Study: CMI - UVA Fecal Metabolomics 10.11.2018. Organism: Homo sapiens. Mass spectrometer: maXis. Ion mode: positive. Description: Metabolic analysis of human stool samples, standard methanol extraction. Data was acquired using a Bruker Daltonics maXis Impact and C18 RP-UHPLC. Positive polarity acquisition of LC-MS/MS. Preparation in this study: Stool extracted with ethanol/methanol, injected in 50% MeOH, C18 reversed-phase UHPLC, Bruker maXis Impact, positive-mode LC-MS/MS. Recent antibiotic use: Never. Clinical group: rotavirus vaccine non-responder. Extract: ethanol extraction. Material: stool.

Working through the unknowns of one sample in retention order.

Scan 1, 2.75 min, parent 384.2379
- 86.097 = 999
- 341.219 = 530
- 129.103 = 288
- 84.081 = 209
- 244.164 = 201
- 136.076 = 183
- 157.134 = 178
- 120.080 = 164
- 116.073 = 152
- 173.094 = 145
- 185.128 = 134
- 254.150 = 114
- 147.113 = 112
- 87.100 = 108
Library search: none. No confident formula. Low-mass fragments fit 147.113 C6H15N2O2+, 136.076 C8H10NO+, 129.103 C6H13N2O+, 86.097 C5H12N+, 84.081 C5H10N+. Commonly read as 136.076 (tyrosine immonium), 86.097 (leucine or isoleucine immonium), 84.081 (lysine or pipecolate immonium), though other structures fit.

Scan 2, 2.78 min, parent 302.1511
- 159.092 = 999 (C10H11N2+ (loss of C6H9NO3))
- 285.125 = 550 (C16H17N2O3+ (loss of NH3))
- 132.081 = 531 (C9H10N+ (loss of C7H10N2O3))
- 170.061 = 196 (C11H8NO+ (loss of C5H12N2O2))
- 130.065 = 194 (C9H8N+ (loss of C7H12N2O3))
- 86.096 = 184 (C5H12N+)
- 144.081 = 177 (C10H10N+ (loss of C6H10N2O3))
- 116.071 = 176 (C5H10NO2+ (loss of C11H10N2O))
- 142.066 = 162 (C10H8N+ (loss of C6H12N2O3))
- 114.055 = 159 (C5H8NO2+ (loss of C11H12N2O))
- 143.119 = 124 (C7H15N2O+ (loss of C9H5NO2))
- 115.054 = 118 (C9H7+ (loss of C7H13N3O3))
- 117.058 = 115 (C8H7N+•)
- 286.128 = 109
[M+H]+ of C16H19N3O3; probably trp-pro, NC(Cc1c[nH]c2ccccc12)C(=O)N1CCCC1C(=O)O or a near isomer.
Chance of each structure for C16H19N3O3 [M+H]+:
  trp-pro, NC(Cc1c[nH]c2ccccc12)C(=O)N1CCCC1C(=O)O (89%)
  other (11%)

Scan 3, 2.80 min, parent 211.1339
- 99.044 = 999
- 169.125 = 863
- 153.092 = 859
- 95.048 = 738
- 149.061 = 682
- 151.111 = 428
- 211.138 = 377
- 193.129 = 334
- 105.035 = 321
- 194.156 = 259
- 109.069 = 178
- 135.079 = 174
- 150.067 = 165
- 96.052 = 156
The ion is C12H19O3+. This scan alone may not settle the call.

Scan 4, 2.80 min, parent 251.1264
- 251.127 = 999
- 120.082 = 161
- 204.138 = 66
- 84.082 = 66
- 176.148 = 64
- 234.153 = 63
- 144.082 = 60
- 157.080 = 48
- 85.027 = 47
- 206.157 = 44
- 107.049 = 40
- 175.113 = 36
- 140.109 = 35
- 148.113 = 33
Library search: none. No confident formula. Low-mass fragments fit 84.082 C5H10N+. Commonly read as 84.082 (lysine or pipecolate immonium), though other structures fit.

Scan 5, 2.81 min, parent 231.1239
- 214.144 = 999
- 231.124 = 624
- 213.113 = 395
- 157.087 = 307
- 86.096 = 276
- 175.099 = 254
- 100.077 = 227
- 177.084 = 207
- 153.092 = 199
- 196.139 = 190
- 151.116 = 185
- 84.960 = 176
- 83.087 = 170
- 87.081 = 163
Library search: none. No confident formula. Neutral losses: H2O to 213.113. Low-mass fragments fit 157.087 C8H13O3+, 100.077 C5H10NO+, 87.081 C5H11O+.

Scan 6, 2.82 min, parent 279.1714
- 120.081 = 999 (C8H10N+ (loss of C7H13NO3))
- 86.096 = 702 (C5H12N+ (loss of C10H11NO3))
- 279.172 = 128 (precursor)
- 166.087 = 113 (C9H12NO2+ (loss of C6H11NO))
- 121.084 = 87
[M+H]+ of C15H22N2O3; a weak lead is H-Phe-Leu-OH, CC(C)CC(NC(=O)C(N)Cc1ccccc1)C(=O)O or something close to it.

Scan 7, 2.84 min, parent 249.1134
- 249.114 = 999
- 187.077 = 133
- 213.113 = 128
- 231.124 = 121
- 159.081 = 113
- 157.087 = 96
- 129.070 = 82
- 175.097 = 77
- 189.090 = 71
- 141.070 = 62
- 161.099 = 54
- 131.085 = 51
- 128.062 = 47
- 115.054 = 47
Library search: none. No confident formula. Low-mass fragments fit 157.087 C8H13O3+, 141.070 C11H9+, 129.070 C10H9+, 115.054 C9H7+.

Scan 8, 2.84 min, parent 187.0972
- 123.081 = 999 (C8H11O+ (loss of CH2O2 + H2O))
- 187.098 = 301 (precursor)
- 151.077 = 290
- 95.086 = 266 (C7H11+ (loss of C2H4O4))
- 169.085 = 243
- 141.094 = 231
- 105.070 = 206 (C8H9+ (loss of CH6O4))
- 81.069 = 136
- 124.085 = 123
- 153.089 = 70
- 111.080 = 67 (C7H11O+ (loss of C2H4O3))
- 125.097 = 65 (C8H13O+ (loss of CH2O3))
- 79.055 = 64 (C6H7+ (loss of C3H8O4))
- 85.065 = 56 (C5H9O+ (loss of C4H6O3))
C9H15O4+; most likely C9H14O4 as [M+H]+. No structure assigned. This scan alone may not settle the call.

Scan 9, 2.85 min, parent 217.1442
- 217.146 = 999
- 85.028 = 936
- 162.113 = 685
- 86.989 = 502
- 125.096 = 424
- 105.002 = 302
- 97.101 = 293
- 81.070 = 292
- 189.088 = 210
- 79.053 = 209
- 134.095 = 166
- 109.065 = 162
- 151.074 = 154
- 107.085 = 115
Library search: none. No confident formula. Low-mass fragments fit 162.113 C7H16NO3+, 125.096 C8H13O+, 97.101 C7H13+, 81.070 C6H9+.

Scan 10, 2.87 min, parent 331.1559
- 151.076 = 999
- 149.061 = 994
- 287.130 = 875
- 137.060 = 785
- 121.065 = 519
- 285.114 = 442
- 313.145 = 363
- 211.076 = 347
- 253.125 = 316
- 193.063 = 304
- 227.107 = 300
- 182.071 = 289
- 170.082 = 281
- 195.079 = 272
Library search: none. No confident formula. Neutral losses: H2O to 313.145, C2H6O to 285.114.

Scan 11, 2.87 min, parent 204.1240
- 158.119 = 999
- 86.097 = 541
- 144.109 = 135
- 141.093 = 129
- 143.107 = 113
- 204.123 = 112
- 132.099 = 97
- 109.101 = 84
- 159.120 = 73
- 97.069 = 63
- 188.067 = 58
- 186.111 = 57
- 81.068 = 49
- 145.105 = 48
The ion is C9H18NO4+.

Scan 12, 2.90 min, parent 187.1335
- 141.092 = 999 (C8H13O2+ (loss of C2H6O))
- 97.064 = 390 (C6H9O+ (loss of C4H10O2))
- 123.081 = 220 (C8H11O+ (loss of C2H8O2))
- 95.087 = 122
- 81.069 = 122 (C6H9+ (loss of C4H10O3))
- 142.094 = 68
- 125.098 = 63
- 99.080 = 60 (C6H11O+ (loss of C4H8O2))
- 153.092 = 59 (C9H13O2+ (loss of CH6O))
- 169.086 = 55
- 93.069 = 54 (C7H9+ (loss of C3H10O3))
- 143.110 = 49
C10H19O3+; most likely C10H18O3 as [M+H]+. No structure assigned. This scan alone may not settle the call.

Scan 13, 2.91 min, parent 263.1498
- 245.139 = 999 (C12H21O5+ (loss of H2O))
- 227.129 = 844 (C12H19O4+ (loss of 2 H2O))
- 125.097 = 840 (C8H13O+ (loss of C4H10O5))
- 189.112 = 819 (C9H17O4+ (loss of C3H6O2))
- 97.102 = 594 (C7H13+ (loss of C5H10O6))
- 171.102 = 318 (C9H15O3+ (loss of C3H8O3))
- 83.086 = 282 (C6H11+ (loss of C6H12O6))
- 107.086 = 257 (C8H11+ (loss of C4H12O6))
- 209.154 = 213
- 81.069 = 191 (C6H9+ (loss of C6H14O6))
- 246.145 = 169
- 143.107 = 147 (C8H15O2+ (loss of C4H8O4))
- 135.081 = 139 (C9H11O+ (loss of C3H12O5))
- 93.069 = 135
Likely the lipid MG 9:1;O2 (C12H22O6, [M+H]+).

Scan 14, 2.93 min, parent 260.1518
- 260.152 = 999 (precursor)
- 160.063 = 404 (C7H6N5+ (loss of C6H12O))
- 172.063 = 142 (C8H6N5+ (loss of C5H12O))
- 227.127 = 96
- 125.096 = 92 (C8H13O+ (loss of C5H5N5))
- 189.066 = 89 (C8H7N5O+•)
- 189.114 = 77 (C10H13N4+ (loss of C3H5NO))
- 188.055 = 76
- 245.141 = 76
- 173.068 = 60
- 143.107 = 58
- 97.101 = 56 (C7H13+ (loss of C6H5N5O))
- 86.098 = 42
- 207.139 = 36
[M+H]+ of C13H17N5O; best candidate, uncertain: 1,N6-Hydroxy-epoxyoctenal-adenine, CCCCCC(O)c1cnc2c3[nH]cnc3ncn12.
Chance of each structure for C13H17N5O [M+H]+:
  1,N6-Hydroxy-epoxyoctenal-adenine, CCCCCC(O)c1cnc2c3[nH]cnc3ncn12 (59%)
  other (41%)

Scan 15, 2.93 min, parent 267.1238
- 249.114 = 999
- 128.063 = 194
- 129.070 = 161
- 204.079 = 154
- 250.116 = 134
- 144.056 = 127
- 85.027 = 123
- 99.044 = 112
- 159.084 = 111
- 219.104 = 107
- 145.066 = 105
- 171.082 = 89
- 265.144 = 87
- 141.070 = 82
The ion is C14H19O5+.

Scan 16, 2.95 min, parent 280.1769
- 227.130 = 999
- 121.065 = 795 (C8H9O+ (loss of C4H17NO5))
- 245.140 = 717 (C12H21O5+ (loss of H2O + NH3))
- 189.115 = 335 (C12H15NO+•)
- 97.101 = 200 (C7H13+ (loss of C5H13NO6))
- 125.095 = 173
- 171.102 = 159 (C9H15O3+ (loss of C3H11NO3))
- 109.103 = 130
- 103.056 = 128
- 228.135 = 127
- 120.082 = 111
- 190.123 = 94 (C12H16NO+ (loss of H10O5))
- 246.144 = 87
- 145.099 = 82
The ion is C12H26NO6+. This scan alone may not settle the call.

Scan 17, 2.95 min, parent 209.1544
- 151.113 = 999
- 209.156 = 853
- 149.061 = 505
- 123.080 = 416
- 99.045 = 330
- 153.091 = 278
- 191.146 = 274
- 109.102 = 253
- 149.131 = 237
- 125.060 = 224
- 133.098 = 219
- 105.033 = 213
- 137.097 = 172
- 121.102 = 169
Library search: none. No confident formula. Neutral losses: C4H8 to 153.091. Low-mass fragments fit 151.113 C10H15O+, 125.060 C7H9O2+, 121.102 C9H13+, 109.102 C8H13+, 99.045 C5H7O2+.

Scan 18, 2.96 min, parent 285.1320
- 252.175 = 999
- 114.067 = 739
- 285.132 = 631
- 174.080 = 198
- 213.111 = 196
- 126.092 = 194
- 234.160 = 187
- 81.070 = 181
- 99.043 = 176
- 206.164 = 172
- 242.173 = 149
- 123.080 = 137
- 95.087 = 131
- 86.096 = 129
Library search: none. No confident formula. Low-mass fragments fit 126.092 C7H12NO+, 95.087 C7H11+, 86.096 C5H12N+, 81.070 C6H9+.

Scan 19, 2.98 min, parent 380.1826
- 248.140 = 999 (C13H18N3O2+ (*n1ccc2ncc(CC(=O)CCCCC)n2c1=O))
- 150.067 = 190 (C7H8N3O+)
- 249.143 = 138
- 149.059 = 50
[M+H]+ of C18H25N3O6, probably CCCCCC(=O)Cc1cnc2ccn(C3OC(CO)C(O)C3O)c(=O)n12.
Chance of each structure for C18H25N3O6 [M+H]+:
  CCCCCC(=O)Cc1cnc2ccn(C3OC(CO)C(O)C3O)c(=O)n12 (76%)
  other (24%)

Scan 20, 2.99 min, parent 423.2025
- 167.071 = 999 (C9H11O3+)
- 193.086 = 173 (C11H13O3+)
- 163.076 = 117 (C10H11O2+)
- 168.075 = 105
- 123.045 = 69 (C7H7O2+)
- 355.154 = 63 (C21H23O5+ (loss of CH8O3))
- 233.118 = 57 (C14H17O3+ (loss of C8H14O5))
- 131.050 = 51 (C9H7O+)
- 133.067 = 47
[M+H]+ of C22H30O8; best candidate, uncertain: 5,5'-Dimethoxysecoisolariciresinol, COc1cc(CC(CO)C(CO)Cc2cc(OC)c(O)c(OC)c2)cc(OC)c1O.
Chance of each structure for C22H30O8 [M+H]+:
  5,5'-Dimethoxysecoisolariciresinol, COc1cc(CC(CO)C(CO)Cc2cc(OC)c(O)c(OC)c2)cc(OC)c1O (54%)
  COc1cc(CC(O)C(O)CC(O)CCc2cc(OC)c(O)c(OC)c2)ccc1O (4%)
  other (42%)

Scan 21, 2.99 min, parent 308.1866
- 121.065 = 999 (C8H9O+ (loss of C9H17NO3))
- 194.083 = 427 (C10H12NO3+ (loss of C7H14O))
- 148.077 = 186 (C9H10NO+ (loss of C8H16O3))
- 152.058 = 119
- 153.043 = 91
- 122.068 = 58
- 195.086 = 49
- 137.045 = 47
Best ion formula, uncertain: C17H26NO4+. This ion alone may not settle the call.

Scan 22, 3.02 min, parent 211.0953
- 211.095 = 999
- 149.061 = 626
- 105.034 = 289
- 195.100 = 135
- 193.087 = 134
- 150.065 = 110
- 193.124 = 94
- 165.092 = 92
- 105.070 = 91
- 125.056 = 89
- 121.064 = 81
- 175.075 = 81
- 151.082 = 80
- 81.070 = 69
Best ion formula, uncertain: C9H16NaO4+. This scan alone may not settle the call.

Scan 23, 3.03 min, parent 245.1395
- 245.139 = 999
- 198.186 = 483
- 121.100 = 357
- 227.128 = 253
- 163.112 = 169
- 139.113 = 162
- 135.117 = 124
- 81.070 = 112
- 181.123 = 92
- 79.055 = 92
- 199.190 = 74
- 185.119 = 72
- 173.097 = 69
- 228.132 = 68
Best ion formula, uncertain: C12H21O5+.

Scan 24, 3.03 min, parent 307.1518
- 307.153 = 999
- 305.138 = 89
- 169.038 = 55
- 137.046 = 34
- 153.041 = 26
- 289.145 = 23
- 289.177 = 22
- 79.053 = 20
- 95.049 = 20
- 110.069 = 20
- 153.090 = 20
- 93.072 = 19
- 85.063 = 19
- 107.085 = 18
Best ion formula, uncertain: C15H24NaO5+. This scan alone may not settle the call.

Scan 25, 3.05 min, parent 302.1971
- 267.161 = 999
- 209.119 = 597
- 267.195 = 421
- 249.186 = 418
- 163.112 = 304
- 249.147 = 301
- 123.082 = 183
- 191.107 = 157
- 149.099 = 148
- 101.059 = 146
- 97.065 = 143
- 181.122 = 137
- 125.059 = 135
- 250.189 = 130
The ion is C15H28NO5+. This scan alone may not settle the call.

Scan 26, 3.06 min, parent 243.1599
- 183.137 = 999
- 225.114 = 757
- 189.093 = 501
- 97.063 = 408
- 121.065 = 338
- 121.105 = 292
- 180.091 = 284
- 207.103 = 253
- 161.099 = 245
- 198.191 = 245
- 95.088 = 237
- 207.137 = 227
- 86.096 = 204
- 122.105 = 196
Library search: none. No confident formula.

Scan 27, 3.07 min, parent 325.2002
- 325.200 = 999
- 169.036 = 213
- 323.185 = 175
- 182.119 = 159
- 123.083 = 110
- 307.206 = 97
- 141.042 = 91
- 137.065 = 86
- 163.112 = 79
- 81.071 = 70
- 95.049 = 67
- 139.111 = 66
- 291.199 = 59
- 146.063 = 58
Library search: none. No confident formula. Low-mass fragments fit 81.071 C6H9+.

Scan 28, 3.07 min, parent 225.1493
- 207.139 = 999 (C13H19O2+ (loss of H2O))
- 225.148 = 458 (precursor)
- 137.097 = 248 (C9H13O+ (loss of C4H8O2))
- 99.044 = 205 (C5H7O2+ (loss of C8H14O))
- 149.098 = 203
- 111.045 = 190 (C6H7O2+ (loss of C7H14O))
- 181.124 = 182
- 208.147 = 127 (C13H20O2+•)
- 191.106 = 124
- 209.155 = 121
- 209.119 = 91
- 107.087 = 90 (C8H11+ (loss of C5H10O3))
- 123.080 = 88 (C8H11O+ (loss of C5H10O2))
- 147.119 = 72
The ion is C13H21O3+. This scan alone may not settle the call.
Chance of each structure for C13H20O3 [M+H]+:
  CC12CCC3(CC1CCC1OC12)OCCO3 (17%)
  CC12CCCC(=O)C1CC1(CC2)OCCO1 (9%)
  CC12CCC3(CC1CCCC2=O)OCCO3 (5%)
  other (69%)

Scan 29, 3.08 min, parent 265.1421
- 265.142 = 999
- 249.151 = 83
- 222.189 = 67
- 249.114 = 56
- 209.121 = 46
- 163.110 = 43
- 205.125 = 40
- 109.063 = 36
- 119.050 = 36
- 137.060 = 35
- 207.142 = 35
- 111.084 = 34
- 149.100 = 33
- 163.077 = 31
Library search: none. No confident formula.
